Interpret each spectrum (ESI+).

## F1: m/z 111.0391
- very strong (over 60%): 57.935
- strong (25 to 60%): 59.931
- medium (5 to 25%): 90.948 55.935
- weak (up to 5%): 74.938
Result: Reads as inorganic or metal-containing ion. (p = 0.80). Retention time: 13.0 min.

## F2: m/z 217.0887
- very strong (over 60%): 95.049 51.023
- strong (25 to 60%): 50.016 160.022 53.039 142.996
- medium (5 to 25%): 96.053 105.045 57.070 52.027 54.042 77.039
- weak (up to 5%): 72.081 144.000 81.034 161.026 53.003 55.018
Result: Low-mass fragments fit 95.049 C6H7O+, 57.070 C4H9+, 53.039 C4H5+, 51.023 C4H3+. Tentative formulas, best first: C10H17O3S+ (54% of fragment height). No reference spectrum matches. Retention time: 13.0 min.

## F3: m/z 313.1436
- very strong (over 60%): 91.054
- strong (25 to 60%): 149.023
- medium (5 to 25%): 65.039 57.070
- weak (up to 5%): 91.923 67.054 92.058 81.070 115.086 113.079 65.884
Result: Fragment formulas: 149.023 C8H5O3+, 91.054 C7H7+, 65.039 C5H5+, 57.070 C4H9+. [M+H]+ of C19H20O4; probably Benzyl butyl phthalate, CCCCOC(=O)c1ccccc1C(=O)OCc1ccccc1 or a near isomer. Class: Benzene and substituted derivatives. (p = 0.83). Retention time: 13.0 min.
Candidates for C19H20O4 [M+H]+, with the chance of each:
- Benzyl butyl phthalate, CCCCOC(=O)c1ccccc1C(=O)OCc1ccccc1 0.83
- other 0.17

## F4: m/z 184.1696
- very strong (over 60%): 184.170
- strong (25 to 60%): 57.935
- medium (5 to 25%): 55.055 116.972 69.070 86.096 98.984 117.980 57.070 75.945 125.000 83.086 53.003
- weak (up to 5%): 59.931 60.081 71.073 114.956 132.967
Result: Tentative composition C11H22NO+. Retention time: 13.0 min.

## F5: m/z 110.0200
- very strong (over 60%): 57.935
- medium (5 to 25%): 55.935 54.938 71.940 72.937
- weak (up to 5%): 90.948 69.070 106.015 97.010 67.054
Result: Reads as inorganic or metal-containing ion. (p = 0.80). Retention time: 13.1 min.

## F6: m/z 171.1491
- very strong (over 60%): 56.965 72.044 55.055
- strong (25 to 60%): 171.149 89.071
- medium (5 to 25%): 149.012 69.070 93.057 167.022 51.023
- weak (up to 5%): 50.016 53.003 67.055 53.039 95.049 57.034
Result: Ion C9H19N2O+, likely [M+H]+ of C9H18N2O; structure open. (p = 0.91). Retention time: 13.1 min.
Candidates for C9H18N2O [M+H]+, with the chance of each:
- 3-Cyclohexyl-1,1-dimethylurea, CN(C)C(=O)NC1CCCCC1 0.37
- other 0.63

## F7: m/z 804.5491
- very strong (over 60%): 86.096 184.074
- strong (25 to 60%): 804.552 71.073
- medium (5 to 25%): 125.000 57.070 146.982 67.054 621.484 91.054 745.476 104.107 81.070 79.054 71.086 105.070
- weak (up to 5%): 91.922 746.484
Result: Precursor loses C3H9N to 745.476. Low-mass fragments fit 104.107 C5H14NO+, 91.054 C7H7+, 86.096 C5H12N+, 81.070 C6H9+, 79.054 C6H7+, 71.086 C5H11+, 67.054 C5H7+, 57.070 C4H9+. No formula scored well. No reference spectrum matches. Retention time: 13.1 min.

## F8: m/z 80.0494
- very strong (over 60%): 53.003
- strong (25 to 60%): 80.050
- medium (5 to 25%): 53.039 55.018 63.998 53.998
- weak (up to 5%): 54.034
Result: Precursor loses HCN to 53.039. Tentative composition C5H6N+. The call may need more than this one scan. Some main peaks are unassigned, so the spectrum may be mixed. Retention time: 13.1 min.

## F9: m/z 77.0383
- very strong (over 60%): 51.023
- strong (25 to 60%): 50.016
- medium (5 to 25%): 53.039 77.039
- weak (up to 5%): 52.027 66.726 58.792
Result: Tentative composition C6H5+. (p = 0.67). Retention time: 13.1 min.
Candidates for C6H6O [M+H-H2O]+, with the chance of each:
- Phenol, Oc1ccccc1 0.39
- other 0.61

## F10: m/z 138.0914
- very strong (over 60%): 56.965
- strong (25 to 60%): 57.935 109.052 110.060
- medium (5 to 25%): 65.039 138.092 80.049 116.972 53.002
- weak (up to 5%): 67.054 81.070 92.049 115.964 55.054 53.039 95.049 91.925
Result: Precursor loses C2H4 to 110.060. Ion formula C8H12NO+; adduct and structure open. Some main peaks are unassigned, so the spectrum may be mixed. Retention time: 13.1 min.

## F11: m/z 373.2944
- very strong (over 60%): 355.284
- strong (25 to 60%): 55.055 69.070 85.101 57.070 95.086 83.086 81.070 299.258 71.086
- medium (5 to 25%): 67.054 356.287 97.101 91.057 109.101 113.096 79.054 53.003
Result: Precursor loses H2O to 355.284. Likely the lipid MG 18:1;O (C21H40O5, [M+H]+). (p = 0.87). Retention time: 13.1 min.

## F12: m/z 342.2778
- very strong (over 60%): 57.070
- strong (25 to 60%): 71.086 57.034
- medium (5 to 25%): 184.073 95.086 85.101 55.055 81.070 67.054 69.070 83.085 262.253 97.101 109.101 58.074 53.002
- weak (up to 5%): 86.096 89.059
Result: Low-mass fragments fit 95.086 C7H11+, 85.101 C6H13+, 81.070 C6H9+, 71.086 C5H11+, 67.054 C5H7+, 57.070 C4H9+, 57.034 C3H5O+, 55.055 C4H7+. Tentative formulas, best first: C23H36NO+ (86% of fragment height). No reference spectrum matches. Retention time: 13.1 min.

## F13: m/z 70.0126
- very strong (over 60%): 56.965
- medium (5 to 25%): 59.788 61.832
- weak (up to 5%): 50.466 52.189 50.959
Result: Reads as inorganic or metal-containing ion. This scan alone may not settle the call. (p = 0.78). Retention time: 13.1 min.

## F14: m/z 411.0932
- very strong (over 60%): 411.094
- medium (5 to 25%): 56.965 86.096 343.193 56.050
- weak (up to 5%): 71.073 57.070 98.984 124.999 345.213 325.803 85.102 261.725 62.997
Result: Low-mass fragments fit 86.096 C5H12N+, 85.102 C6H13+, 57.070 C4H9+, 56.050 C3H6N+. Often a marker: 86.096 (leucine or isoleucine immonium); isomers are possible. No formula scored well. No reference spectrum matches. Retention time: 13.1 min.

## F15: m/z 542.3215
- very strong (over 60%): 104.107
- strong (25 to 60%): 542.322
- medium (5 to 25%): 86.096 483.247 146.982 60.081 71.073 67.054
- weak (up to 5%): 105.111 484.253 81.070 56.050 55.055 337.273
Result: Precursor loses C3H9N to 483.247. Assigned ions: 483.247 C23H41NaO7P+, 146.982 C2H5NaO4P+, 104.107 C5H14NO+, 86.096 C5H12N+, 67.054 C5H7+, 60.081 C3H10N+. Ion C26H50NNaO7P+, likely [M+Na]+ of C26H50NO7P; structure open. Class: Glycerophospholipids. (p = 0.97). Retention time: 13.1 min.

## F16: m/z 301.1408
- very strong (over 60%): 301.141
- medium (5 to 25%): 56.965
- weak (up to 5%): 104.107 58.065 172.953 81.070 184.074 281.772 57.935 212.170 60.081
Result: Ion formula C16H22NaO4+; adduct and structure open. Another ion of the same compound would help confirm this. Retention time: 13.2 min.

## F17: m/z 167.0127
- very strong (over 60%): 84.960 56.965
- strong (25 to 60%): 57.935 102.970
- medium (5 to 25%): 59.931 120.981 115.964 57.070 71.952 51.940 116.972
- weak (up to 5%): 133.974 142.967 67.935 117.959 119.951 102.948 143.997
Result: Reads as inorganic or metal-containing ion. (p = 0.80). Retention time: 13.2 min.

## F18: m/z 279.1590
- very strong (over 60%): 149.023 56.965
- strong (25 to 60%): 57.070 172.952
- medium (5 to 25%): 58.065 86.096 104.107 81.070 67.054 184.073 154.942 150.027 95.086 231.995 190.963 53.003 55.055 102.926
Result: Low-mass fragments fit 104.107 C5H14NO+, 95.086 C7H11+, 86.096 C5H12N+, 81.070 C6H9+, 67.054 C5H7+, 58.065 C3H8N+, 57.070 C4H9+, 55.055 C4H7+. Often a marker: 104.107 (choline); isomers are possible. No formula scored well. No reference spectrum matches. Retention time: 13.2 min.

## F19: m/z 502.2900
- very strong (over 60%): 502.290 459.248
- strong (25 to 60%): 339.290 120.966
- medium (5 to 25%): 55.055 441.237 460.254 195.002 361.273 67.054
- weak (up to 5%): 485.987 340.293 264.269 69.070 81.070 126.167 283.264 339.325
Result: Ion C23H46NNaO7P+, likely [M+Na]+ of C23H46NO7P; structure open. Class: Glycerophospholipids. (p = 0.96). Retention time: 13.2 min.

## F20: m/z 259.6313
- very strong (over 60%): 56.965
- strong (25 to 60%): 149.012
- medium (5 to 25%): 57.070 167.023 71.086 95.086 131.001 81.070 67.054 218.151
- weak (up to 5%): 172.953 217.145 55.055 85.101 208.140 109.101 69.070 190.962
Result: Low-mass fragments fit 57.070 C4H9+. No formula scored well. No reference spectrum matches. Retention time: 13.2 min.

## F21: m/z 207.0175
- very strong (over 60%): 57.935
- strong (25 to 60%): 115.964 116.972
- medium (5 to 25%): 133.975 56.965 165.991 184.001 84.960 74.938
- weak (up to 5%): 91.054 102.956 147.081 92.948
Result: Reads as inorganic or metal-containing ion. (p = 0.80). Retention time: 13.2 min.

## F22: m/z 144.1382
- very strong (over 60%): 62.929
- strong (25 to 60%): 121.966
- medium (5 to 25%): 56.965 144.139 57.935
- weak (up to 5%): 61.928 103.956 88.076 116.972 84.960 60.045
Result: Ion formula C8H18NO+; adduct and structure open. This scan alone may not settle the call. Some main peaks are unassigned, so the spectrum may be mixed. Retention time: 13.2 min.

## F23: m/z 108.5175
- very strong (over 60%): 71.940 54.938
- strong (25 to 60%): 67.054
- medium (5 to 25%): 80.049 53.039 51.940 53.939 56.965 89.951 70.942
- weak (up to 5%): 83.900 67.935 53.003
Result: Reads as inorganic or metal-containing ion. (p = 0.80). Retention time: 13.2 min.

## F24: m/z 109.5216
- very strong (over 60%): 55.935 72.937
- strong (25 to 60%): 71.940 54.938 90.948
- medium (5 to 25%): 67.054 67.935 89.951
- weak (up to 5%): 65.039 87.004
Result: Reads as inorganic or metal-containing ion. (p = 0.80). Retention time: 13.2 min.

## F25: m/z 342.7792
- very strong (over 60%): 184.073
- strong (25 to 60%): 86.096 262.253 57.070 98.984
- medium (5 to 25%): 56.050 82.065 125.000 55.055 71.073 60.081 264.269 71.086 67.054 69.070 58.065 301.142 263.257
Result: Low-mass fragments fit 86.096 C5H12N+, 82.065 C5H8N+, 71.086 C5H11+, 67.054 C5H7+, 60.081 C3H10N+, 57.070 C4H9+, 56.050 C3H6N+, 55.055 C4H7+. No formula scored well. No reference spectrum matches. Retention time: 13.2 min.

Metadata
Species: Homo sapiens
Mass spectrometer: Q Exactive
Clinical group: first episode psychosis
Material: plasma
Dataset: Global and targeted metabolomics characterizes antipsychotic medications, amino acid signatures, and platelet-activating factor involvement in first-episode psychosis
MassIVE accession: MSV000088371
